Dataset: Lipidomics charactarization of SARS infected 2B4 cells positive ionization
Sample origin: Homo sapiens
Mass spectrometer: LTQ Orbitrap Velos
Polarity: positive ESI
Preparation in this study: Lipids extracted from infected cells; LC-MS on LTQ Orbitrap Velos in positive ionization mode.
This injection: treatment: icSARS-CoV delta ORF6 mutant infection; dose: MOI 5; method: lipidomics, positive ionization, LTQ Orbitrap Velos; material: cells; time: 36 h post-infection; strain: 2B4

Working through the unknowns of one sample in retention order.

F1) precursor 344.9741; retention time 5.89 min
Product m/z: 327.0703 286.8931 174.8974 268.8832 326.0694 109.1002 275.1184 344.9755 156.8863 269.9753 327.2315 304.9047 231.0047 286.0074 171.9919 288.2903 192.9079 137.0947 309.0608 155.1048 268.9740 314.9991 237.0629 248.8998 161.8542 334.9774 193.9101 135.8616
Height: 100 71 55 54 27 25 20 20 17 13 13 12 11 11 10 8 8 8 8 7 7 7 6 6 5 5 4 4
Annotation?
Fragments with one fitting formula: 137.0947 C9H13O+, 109.1002 C8H13+.

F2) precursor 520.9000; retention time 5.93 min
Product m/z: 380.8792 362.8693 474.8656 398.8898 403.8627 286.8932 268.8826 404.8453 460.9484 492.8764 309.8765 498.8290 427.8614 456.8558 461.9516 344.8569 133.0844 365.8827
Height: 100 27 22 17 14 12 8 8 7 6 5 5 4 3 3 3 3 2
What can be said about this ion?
Likely inorganic or metal-containing ion. Confidence 0.80.

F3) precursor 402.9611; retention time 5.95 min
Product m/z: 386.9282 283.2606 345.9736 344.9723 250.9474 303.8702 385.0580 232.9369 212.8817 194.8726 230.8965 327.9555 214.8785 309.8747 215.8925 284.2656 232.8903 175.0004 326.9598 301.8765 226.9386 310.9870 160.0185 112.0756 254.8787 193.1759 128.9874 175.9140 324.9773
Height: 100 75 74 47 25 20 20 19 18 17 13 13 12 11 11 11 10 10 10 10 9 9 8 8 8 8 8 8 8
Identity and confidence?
Likely inorganic or metal-containing ion. Confidence 0.80.

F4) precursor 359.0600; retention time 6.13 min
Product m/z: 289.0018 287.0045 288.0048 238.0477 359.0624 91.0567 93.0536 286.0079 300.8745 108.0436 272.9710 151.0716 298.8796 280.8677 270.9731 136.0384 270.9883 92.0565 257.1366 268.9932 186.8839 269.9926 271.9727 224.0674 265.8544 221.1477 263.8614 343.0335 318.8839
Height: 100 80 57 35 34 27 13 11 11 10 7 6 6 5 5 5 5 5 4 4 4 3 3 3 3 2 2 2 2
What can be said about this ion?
Fragments with one fitting formula: 108.0436 C6H6NO+, 93.0536 C3H9O3+.

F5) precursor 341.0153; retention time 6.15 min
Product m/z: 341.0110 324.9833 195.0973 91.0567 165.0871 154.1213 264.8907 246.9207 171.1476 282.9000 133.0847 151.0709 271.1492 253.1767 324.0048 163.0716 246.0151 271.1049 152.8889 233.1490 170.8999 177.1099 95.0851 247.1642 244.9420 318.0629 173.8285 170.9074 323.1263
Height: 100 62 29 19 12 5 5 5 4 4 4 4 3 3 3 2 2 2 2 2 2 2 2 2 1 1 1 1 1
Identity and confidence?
Fragments with one fitting formula: 133.0847 C6H13O3+.

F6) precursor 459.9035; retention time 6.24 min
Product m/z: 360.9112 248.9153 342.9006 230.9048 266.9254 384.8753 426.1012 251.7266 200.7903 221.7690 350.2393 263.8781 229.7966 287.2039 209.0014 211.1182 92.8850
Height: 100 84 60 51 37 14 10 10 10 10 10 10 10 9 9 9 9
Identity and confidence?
Likely inorganic or metal-containing ion. Confidence 0.80.

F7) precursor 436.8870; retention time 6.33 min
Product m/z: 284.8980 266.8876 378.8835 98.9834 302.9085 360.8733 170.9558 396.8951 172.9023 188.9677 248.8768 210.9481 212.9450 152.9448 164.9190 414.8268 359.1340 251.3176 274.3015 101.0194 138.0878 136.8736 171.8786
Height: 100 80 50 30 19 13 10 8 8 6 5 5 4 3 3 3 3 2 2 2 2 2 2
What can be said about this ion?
Likely inorganic or metal-containing ion. Confidence 0.80.

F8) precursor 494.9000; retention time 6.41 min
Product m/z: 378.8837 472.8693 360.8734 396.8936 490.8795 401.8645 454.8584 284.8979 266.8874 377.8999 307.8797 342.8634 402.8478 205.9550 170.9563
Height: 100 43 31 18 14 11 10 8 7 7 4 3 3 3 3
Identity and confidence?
Likely inorganic or metal-containing ion. Confidence 0.80.

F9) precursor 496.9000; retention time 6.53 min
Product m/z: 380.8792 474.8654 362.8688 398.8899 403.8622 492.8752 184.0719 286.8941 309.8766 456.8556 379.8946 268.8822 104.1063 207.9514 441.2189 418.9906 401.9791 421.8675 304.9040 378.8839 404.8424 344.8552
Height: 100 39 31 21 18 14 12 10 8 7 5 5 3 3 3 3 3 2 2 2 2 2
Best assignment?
Likely inorganic or metal-containing ion. Confidence 0.80.

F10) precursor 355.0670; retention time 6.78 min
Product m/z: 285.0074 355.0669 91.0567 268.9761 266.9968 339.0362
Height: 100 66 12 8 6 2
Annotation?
Likely siloxane background ion. Confidence 0.95.

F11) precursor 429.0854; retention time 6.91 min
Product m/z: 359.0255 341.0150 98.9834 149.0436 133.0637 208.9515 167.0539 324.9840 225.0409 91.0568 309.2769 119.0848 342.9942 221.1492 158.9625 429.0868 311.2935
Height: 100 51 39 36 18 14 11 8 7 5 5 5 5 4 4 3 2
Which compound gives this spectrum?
Likely siloxane background ion. Confidence 0.95.

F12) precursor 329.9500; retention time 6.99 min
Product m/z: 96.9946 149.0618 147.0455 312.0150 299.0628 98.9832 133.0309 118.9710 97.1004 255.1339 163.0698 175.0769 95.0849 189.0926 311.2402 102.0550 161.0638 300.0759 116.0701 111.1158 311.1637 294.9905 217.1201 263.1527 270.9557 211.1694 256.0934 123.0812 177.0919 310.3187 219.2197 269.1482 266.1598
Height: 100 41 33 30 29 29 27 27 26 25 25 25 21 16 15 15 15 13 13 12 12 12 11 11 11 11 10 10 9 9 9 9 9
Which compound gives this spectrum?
Fragments with one fitting formula: 116.0701 C5H10NO2+, 111.1158 C8H15+, 97.1004 C7H13+, 95.0849 C7H11+.

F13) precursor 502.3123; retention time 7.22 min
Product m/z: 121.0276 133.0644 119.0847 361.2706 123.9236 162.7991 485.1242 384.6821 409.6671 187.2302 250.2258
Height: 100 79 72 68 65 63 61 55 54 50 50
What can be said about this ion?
Tentative composition C29H44NO6+.

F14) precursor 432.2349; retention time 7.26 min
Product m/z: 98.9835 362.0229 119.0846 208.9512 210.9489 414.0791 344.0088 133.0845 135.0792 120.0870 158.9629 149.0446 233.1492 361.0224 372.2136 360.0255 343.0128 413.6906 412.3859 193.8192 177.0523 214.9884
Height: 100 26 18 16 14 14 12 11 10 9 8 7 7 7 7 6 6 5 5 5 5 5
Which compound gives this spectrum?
Fragments with one fitting formula: 149.0446 C6H5N4O+, 135.0792 C9H11O+, 133.0845 C6H13O3+, 119.0846 C9H11+.

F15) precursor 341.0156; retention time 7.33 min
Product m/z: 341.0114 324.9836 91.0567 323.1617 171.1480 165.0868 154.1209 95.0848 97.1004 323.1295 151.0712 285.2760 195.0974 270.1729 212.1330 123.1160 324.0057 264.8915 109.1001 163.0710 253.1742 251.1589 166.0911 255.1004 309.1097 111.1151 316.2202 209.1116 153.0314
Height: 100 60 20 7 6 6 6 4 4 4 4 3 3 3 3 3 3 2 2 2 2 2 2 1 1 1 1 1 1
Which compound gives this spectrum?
Fragments with one fitting formula: 97.1004 C7H13+, 95.0848 C7H11+.

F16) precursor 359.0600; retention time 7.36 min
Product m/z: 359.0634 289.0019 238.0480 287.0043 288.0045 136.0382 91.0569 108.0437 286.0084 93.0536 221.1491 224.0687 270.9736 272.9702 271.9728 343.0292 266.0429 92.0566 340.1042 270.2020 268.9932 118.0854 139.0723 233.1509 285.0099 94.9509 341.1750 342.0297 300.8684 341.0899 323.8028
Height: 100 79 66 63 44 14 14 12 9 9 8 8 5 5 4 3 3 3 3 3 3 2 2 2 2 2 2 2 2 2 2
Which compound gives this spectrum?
Fragments with one fitting formula: 108.0437 C6H6NO+, 93.0536 C3H9O3+.
